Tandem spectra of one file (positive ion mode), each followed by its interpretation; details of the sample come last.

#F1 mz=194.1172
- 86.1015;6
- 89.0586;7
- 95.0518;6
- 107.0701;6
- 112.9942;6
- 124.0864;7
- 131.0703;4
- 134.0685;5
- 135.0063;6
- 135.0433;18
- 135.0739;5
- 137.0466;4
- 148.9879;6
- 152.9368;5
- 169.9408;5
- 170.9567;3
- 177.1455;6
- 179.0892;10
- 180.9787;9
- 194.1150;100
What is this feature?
Precursor loses C3H9N to 135.0433. Retention 458 s.

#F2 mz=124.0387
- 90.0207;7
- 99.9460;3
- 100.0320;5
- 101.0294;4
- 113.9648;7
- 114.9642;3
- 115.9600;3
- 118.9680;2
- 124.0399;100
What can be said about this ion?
Ion formula probably C6H6NO2+. This scan alone may not settle the call. Retention 458 s.

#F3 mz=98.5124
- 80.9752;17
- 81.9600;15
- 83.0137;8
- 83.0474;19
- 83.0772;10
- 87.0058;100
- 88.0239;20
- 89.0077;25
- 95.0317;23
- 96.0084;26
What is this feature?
Unknown. Retention 457 s.

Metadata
Acquired on: maXis
Run type: blank
Project: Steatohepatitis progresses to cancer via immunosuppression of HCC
Tags: HCC, NAFLD, NASH
Repository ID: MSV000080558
